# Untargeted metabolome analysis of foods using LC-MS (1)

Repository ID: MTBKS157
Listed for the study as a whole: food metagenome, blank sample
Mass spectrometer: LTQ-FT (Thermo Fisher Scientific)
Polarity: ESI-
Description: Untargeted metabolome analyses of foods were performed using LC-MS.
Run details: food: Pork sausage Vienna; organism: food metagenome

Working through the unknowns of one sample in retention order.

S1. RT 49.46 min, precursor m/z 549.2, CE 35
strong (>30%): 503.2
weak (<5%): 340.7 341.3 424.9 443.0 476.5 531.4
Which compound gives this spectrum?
Best ion formula, uncertain: C19H33O18-.

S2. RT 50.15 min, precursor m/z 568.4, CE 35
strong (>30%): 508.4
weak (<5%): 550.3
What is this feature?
Best ion formula, uncertain: C27H55NO9P-.

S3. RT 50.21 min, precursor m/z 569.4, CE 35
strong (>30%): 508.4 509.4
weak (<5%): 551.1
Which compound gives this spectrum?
Best ion formula, uncertain: C27H55NO9P-. What was isolated is the M+1 isotope of that ion.

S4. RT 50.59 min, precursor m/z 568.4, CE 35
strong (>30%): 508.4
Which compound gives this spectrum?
Best ion formula, uncertain: C27H55NO9P-. This scan alone may not settle the call.

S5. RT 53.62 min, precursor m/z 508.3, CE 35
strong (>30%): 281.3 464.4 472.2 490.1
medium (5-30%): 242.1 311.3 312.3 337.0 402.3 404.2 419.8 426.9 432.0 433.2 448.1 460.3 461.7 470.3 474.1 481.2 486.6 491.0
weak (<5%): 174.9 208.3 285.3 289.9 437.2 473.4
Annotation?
Best ion formula, uncertain: C25H51NO7P-. This ion alone may not settle the call.

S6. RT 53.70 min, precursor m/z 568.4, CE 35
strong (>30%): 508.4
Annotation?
Best ion formula, uncertain: C27H55NO9P-. This scan alone may not settle the call.

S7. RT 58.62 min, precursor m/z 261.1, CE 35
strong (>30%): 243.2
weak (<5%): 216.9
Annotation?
Best ion formula, uncertain: C16H21O3-. This scan alone may not settle the call.

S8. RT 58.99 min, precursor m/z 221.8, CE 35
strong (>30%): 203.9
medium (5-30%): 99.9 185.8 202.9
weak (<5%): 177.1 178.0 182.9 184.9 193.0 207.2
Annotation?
Likely inorganic or metal-containing ion. (p = 0.65)
